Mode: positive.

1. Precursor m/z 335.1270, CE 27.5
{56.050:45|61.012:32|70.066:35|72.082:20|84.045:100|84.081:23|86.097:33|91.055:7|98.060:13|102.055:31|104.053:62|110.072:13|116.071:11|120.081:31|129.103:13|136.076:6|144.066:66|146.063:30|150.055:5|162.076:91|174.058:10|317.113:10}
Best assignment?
C13H23N2O6S+; most likely C13H22N2O6S as [M+H]+. No structure assigned. Likely class: Carboxylic acids and derivatives. Confidence 0.90.
Ranked candidates for C13H22N2O6S [M+H]+: 0.20 COC(=O)C(CCC(=O)O)NC(=O)C(CCSC)NC(C)=O (in silico) | 0.80 not listed
Annotated peaks: 174.058: C7H12NO2S+ | 162.076: C6H12NO4+ | 150.055: C8H8NO2+ | 146.063: C6H12NOS+ | 144.066: C6H10NO3+ | 136.076: C8H10NO+ | 129.103: C6H13N2O+ | 120.081: C8H10N+ | 116.071: C5H10NO2+ | 104.053: C4H10NS+ | 102.055: C4H8NO2+ | 98.060: C5H8NO+ | 91.055: C7H7+ | 86.097: C5H12N+ | 84.081: C5H10N+ | 84.045: C4H6NO+ | 72.082: C4H10N+ | 70.066: C4H8N+ | 61.012: C2H5S+ | 56.050: C3H6N+

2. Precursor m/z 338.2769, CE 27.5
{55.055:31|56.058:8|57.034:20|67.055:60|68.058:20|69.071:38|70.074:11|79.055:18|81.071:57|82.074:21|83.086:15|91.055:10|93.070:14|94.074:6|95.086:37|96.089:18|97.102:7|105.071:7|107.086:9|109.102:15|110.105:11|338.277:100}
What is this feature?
Fragments with one fitting formula: 109.102 C8H13+, 107.086 C8H11+, 105.071 C8H9+, 97.102 C7H13+, 95.086 C7H11+, 93.070 C7H9+, 91.055 C7H7+. Often a marker: 91.055 (benzyl or tropylium); isomers are possible.

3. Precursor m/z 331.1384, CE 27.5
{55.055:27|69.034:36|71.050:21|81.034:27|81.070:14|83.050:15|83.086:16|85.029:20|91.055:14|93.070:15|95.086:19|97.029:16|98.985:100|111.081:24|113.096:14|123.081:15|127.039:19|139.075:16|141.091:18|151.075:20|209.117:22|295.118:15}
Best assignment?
Ion formula C15H23O8+; adduct and structure open. Confidence 0.99.
Annotated peaks: 295.118: C15H19O6+ (2 H2O lost) | 209.117: C12H17O3+ | 151.075: C9H11O2+ | 141.091: C8H13O2+ | 139.075: C8H11O2+ | 127.039: C6H7O3+ | 123.081: C8H11O+ | 113.096: C7H13O+ | 111.081: C7H11O+ | 97.029: C5H5O2+ | 95.086: C7H11+ | 93.070: C7H9+ | 91.055: C7H7+ | 85.029: C4H5O2+ | 83.086: C6H11+ | 83.050: C5H7O+ | 81.070: C6H9+ | 81.034: C5H5O+ | 71.050: C4H7O+ | 69.034: C4H5O+ | 55.055: C4H7+

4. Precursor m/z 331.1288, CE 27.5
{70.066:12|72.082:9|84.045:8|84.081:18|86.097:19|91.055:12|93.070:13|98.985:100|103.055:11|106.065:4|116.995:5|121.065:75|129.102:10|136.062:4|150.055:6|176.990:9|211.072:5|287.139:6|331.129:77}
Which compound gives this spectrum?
Fragments with one fitting formula: 129.102 C6H13N2O+, 121.065 C8H9O+, 103.055 C8H7+, 93.070 C7H9+, 91.055 C7H7+.

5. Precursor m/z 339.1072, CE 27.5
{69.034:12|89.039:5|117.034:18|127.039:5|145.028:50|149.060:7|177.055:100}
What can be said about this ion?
[M+H-H2O]+ of C16H20O9; a weak lead is HY-N2723, COc1cc(C=CC(=O)OCC2OC(O)C(O)C(O)C2O)ccc1O or something close to it. Likely class: Cinnamic acids and derivatives. Confidence 0.51.
Ranked candidates for C16H20O9 [M+H-H2O]+: 0.19 HY-N2723, COc1cc(C=CC(=O)OCC2OC(O)C(O)C(O)C2O)ccc1O | 0.14 Feruloyl Hexoside, COc1cc(C=CC(=O)OC2OC(CO)C(O)C(O)C2O)ccc1O | 0.67 not listed
Annotated peaks: 177.055: C10H9O3+ | 149.060: C9H9O2+ | 145.028: C9H5O2+ | 127.039: C6H7O3+ | 117.034: C8H5O+ | 89.039: C7H5+ | 69.034: C4H5O+

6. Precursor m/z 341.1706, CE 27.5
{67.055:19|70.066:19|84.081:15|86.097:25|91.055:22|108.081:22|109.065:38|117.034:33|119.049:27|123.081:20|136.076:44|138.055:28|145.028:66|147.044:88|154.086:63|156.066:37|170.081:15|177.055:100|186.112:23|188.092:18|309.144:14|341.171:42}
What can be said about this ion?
Tentative composition C16H25N2O6+. Confidence 0.75.
Annotated peaks: 341.171: precursor | 309.144: C15H21N2O5+ (CH4O lost) | 188.092: C8H14NO4+ | 186.112: C9H16NO3+ | 177.055: C10H9O3+ | 170.081: C8H12NO3+ | 156.066: C7H10NO3+ | 154.086: C8H12NO2+ | 147.044: C9H7O2+ | 145.028: C9H5O2+ | 138.055: C7H8NO2+ | 136.076: C8H10NO+ | 123.081: C8H11O+ | 119.049: C8H7O+ | 117.034: C8H5O+ | 109.065: C7H9O+ | 108.081: C7H10N+ | 91.055: C7H7+ | 86.097: C5H12N+ | 84.081: C5H10N+ | 70.066: C4H8N+ | 67.055: C5H7+

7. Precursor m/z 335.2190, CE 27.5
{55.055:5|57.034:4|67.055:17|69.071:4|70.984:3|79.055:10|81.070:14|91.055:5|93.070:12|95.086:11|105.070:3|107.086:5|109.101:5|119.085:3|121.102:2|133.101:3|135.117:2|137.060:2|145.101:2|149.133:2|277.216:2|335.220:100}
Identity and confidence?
C18H32NaO4+; most likely C18H32O4 as [M+Na]+. No structure assigned. Confidence 0.75.
Annotated peaks: 335.220: precursor | 277.216: C18H29O2+ (H3NaO2 lost) | 149.133: C11H17+ | 145.101: C11H13+ | 137.060: C8H9O2+ | 135.117: C10H15+ | 133.101: C10H13+ | 121.102: C9H13+ | 119.085: C9H11+ | 109.101: C8H13+ | 107.086: C8H11+ | 105.070: C8H9+ | 95.086: C7H11+ | 93.070: C7H9+ | 91.055: C7H7+ | 81.070: C6H9+ | 79.055: C6H7+ | 69.071: C5H9+ | 67.055: C5H7+ | 57.034: C3H5O+ | 55.055: C4H7+

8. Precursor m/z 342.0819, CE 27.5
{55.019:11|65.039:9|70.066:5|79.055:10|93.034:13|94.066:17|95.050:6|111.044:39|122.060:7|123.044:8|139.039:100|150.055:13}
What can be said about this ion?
Formula candidates: C14H16NO9+ (75% of fragment height). If C14H16NO9+: main product ions: 150.055 C8H8NO2+, 139.039 C7H7O3+, 123.044 C7H7O2+, 122.060 C7H8NO+, 111.044 C6H7O2+, 95.050 C6H7O+, 94.066 C6H8N+, 93.034 C6H5O+, 79.055 C6H7+, 70.066 C4H8N+, 65.039 C5H5+, 55.019 C3H3O+.

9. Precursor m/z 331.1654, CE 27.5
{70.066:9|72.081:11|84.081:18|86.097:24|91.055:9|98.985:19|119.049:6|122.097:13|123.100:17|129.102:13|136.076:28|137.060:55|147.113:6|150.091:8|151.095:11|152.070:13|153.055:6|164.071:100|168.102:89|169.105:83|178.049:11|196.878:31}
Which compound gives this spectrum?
Tentative composition C18H23N2O4+. Confidence 0.59.
Annotated peaks: 178.049: C9H8NO3+ | 168.102: C9H14NO2+ | 164.071: C9H10NO2+ | 153.055: C8H9O3+ | 152.070: C8H10NO2+ | 150.091: C9H12NO+ | 147.113: C6H15N2O2+ | 137.060: C8H9O2+ | 136.076: C8H10NO+ | 129.102: C6H13N2O+ | 122.097: C8H12N+ | 119.049: C8H7O+ | 91.055: C7H7+ | 86.097: C5H12N+ | 84.081: C5H10N+ | 72.081: C4H10N+ | 70.066: C4H8N+

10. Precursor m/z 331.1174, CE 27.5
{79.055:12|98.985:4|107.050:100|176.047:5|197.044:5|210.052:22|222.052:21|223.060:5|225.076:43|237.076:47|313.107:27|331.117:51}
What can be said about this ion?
[M+H]+ of C18H18O6; a weak lead is COc1cc2c(c(O)c1OC)C(=O)C(Cc1ccccc1O)CO2 or something close to it. Likely class: Homoisoflavonoids. Confidence 0.52.
Ranked candidates for C18H18O6 [M+H]+: 0.26 COc1cc2c(c(O)c1OC)C(=O)C(Cc1ccccc1O)CO2 | 0.74 not listed
Annotated peaks: 331.117: precursor | 313.107: C18H17O5+ (H2O lost) | 237.076: C12H13O5+ (C6H6O lost) | 225.076: C11H13O5+ | 223.060: C11H11O5+ | 222.052: C11H10O5+• | 210.052: C10H10O5+• | 197.044: C9H9O5+ | 107.050: C7H7O+ | 79.055: C6H7+

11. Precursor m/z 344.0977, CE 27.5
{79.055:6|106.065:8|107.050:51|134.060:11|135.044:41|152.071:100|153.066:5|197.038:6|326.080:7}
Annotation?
C14H18NO9+; most likely C14H17NO9 as [M+H]+. No structure assigned. Confidence 0.86.
Annotated peaks: 152.071: C8H10NO2+ | 135.044: C8H7O2+ | 134.060: C8H8NO+ | 107.050: C7H7O+ | 106.065: C7H8N+ | 79.055: C6H7+

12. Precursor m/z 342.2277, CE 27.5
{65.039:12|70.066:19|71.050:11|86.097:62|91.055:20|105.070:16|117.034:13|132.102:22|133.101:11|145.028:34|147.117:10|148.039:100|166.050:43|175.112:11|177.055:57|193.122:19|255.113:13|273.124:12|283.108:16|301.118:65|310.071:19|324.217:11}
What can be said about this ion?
Tentative composition C18H32NO5+. Confidence 0.74.
Annotated peaks: 324.217: C18H30NO4+ (H2O lost) | 193.122: C12H17O2+ | 177.055: C10H9O3+ | 175.112: C12H15O+ | 166.050: C8H8NO3+ | 148.039: C8H6NO2+ | 147.117: C11H15+ | 145.028: C9H5O2+ | 133.101: C10H13+ | 132.102: C6H14NO2+ | 117.034: C8H5O+ | 105.070: C8H9+ | 91.055: C7H7+ | 86.097: C5H12N+ | 71.050: C4H7O+ | 70.066: C4H8N+ | 65.039: C5H5+

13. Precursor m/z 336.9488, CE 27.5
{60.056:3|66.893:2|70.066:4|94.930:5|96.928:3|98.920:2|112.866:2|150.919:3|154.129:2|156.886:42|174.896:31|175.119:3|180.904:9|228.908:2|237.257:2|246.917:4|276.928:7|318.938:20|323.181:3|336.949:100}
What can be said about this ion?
Likely inorganic or metal-containing ion. Confidence 0.80.

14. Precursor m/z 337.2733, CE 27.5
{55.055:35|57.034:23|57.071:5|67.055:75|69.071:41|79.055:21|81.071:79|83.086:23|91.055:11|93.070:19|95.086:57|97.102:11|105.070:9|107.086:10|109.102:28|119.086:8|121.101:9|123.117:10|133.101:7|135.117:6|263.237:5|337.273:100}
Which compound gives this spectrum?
Probably MG 18:2, C21H38O4, as [M+H-H2O]+. Confidence 0.70.
Annotated peaks: 337.273: precursor | 263.237: C18H31O+ (C3H6O2 lost) | 135.117: C10H15+ | 133.101: C10H13+ | 123.117: C9H15+ | 121.101: C9H13+ | 119.086: C9H11+ | 109.102: C8H13+ | 107.086: C8H11+ | 105.070: C8H9+ | 97.102: C7H13+ | 95.086: C7H11+ | 93.070: C7H9+ | 91.055: C7H7+ | 83.086: C6H11+ | 81.071: C6H9+ | 79.055: C6H7+ | 69.071: C5H9+ | 67.055: C5H7+ | 57.071: C4H9+ | 57.034: C3H5O+ | 55.055: C4H7+

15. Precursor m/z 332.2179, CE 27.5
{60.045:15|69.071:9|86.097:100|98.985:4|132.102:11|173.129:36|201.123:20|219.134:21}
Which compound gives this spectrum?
[M+H]+ of C15H29N3O5; a weak lead is Leu-Ser-Ile, CCC(C)C(NC(=O)C(CO)NC(=O)C(N)CC(C)C)C(=O)O or something close to it. Confidence 0.51.
Ranked candidates for C15H29N3O5 [M+H]+: 0.11 Ile-Ser-Ile, CCC(C)C(N)C(=O)NC(CO)C(=O)NC(C(=O)O)C(C)CC | 0.06 Leu-Ser-Leu, CC(C)CC(N)C(=O)NC(CO)C(=O)NC(CC(C)C)C(=O)O | 0.04 Ile-Ser-Leu, CCC(C)C(N)C(=O)NC(CO)C(=O)NC(CC(C)C)C(=O)O | 0.04 Leu-Ser-Ile, CCC(C)C(NC(=O)C(CO)NC(=O)C(N)CC(C)C)C(=O)O | 0.75 not listed
Annotated peaks: 219.134: C9H19N2O4+ | 201.123: C9H17N2O3+ | 173.129: C8H17N2O2+ | 132.102: C6H14NO2+ | 86.097: C5H12N+ | 69.071: C5H9+ | 60.045: C2H6NO+

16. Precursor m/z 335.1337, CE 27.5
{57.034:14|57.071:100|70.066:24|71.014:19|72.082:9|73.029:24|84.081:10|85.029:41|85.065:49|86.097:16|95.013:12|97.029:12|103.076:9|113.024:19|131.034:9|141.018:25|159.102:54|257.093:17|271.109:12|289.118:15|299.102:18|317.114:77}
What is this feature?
Neutral losses: C6H8O6 to 159.102. Fragments with one fitting formula: 159.102 C8H15O3+, 141.018 C6H5O4+, 131.034 C5H7O4+, 113.024 C5H5O3+, 97.029 C5H5O2+, 95.013 C5H3O2+.

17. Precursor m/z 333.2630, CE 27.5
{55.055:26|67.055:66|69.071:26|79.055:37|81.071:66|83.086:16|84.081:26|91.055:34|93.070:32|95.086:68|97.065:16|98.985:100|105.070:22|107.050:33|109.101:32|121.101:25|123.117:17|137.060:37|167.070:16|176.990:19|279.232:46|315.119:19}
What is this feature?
Neutral losses: 3 H2O to 279.232. Fragments with one fitting formula: 123.117 C9H15+, 121.101 C9H13+, 109.101 C8H13+, 107.050 C7H7O+, 105.070 C8H9+, 97.065 C6H9O+, 93.070 C7H9+, 91.055 C7H7+, 84.081 C5H10N+, 79.055 C6H7+. Often a marker: 91.055 (benzyl or tropylium), 84.081 (lysine or pipecolate immonium); isomers are possible.

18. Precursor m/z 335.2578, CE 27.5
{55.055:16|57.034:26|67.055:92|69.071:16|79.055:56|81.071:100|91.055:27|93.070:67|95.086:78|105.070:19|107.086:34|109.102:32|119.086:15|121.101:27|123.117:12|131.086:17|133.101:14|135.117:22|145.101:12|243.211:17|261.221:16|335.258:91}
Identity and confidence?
Tentatively the lipid MG 18:3 (C21H36O4, [M+H-H2O]+). Confidence 0.60.
Annotated peaks: 335.258: precursor | 261.221: C18H29O+ (C3H6O2 lost) | 243.211: C18H27+ (C3H8O3 lost) | 145.101: C11H13+ | 135.117: C10H15+ | 133.101: C10H13+ | 131.086: C10H11+ | 123.117: C9H15+ | 121.101: C9H13+ | 119.086: C9H11+ | 109.102: C8H13+ | 107.086: C8H11+ | 105.070: C8H9+ | 95.086: C7H11+ | 93.070: C7H9+ | 91.055: C7H7+ | 81.071: C6H9+ | 79.055: C6H7+ | 69.071: C5H9+ | 67.055: C5H7+ | 57.034: C3H5O+ | 55.055: C4H7+

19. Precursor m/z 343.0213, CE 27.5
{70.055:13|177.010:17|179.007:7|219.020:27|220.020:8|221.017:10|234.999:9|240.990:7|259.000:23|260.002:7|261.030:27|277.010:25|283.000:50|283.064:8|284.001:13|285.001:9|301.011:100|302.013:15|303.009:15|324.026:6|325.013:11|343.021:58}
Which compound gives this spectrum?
Likely metal adduct ion. Confidence 0.54.

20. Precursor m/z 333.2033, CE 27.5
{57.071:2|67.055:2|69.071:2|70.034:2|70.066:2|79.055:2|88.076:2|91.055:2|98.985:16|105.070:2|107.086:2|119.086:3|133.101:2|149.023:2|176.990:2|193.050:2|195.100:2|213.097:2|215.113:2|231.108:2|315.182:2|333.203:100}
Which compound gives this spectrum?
Fragments with one fitting formula: 133.101 C10H13+, 119.086 C9H11+, 107.086 C8H11+, 105.070 C8H9+, 91.055 C7H7+, 88.076 C4H10NO+.

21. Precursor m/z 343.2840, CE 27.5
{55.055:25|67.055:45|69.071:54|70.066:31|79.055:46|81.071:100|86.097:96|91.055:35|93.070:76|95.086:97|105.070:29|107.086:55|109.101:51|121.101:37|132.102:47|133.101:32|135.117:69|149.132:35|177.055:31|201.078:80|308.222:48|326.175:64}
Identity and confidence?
Fragments with one fitting formula: 135.117 C10H15+, 133.101 C10H13+, 132.102 C6H14NO2+, 121.101 C9H13+, 109.101 C8H13+, 107.086 C8H11+, 105.070 C8H9+, 95.086 C7H11+, 93.070 C7H9+, 91.055 C7H7+, 86.097 C5H12N+. Often a marker: 91.055 (benzyl or tropylium), 86.097 (leucine or isoleucine immonium); isomers are possible.

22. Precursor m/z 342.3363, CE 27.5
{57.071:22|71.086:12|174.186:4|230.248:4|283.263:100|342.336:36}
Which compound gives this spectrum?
Likely hexadecanoylcholine, CCCCCCCCCCCCCCCC(=O)OCC[N+](C)(C)C or a close isomer (C21H44NO2, [M]+). Confidence 0.71.
Ranked candidates for C21H44NO2 [M]+: 0.71 hexadecanoylcholine, CCCCCCCCCCCCCCCC(=O)OCC[N+](C)(C)C | 0.29 not listed
Annotated peaks: 342.336: precursor | 283.263: C18H35O2+ (C3H9N lost) | 230.248: C14H32NO+ | 174.186: C10H24NO+ | 71.086: C5H11+ | 57.071: C4H9+

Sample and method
Study organism: Portulaca oleracea
Acquired on: Q Exactive
Study: Reference metabolome of Portulaca oleracea, several tissues, redundant spectra removed
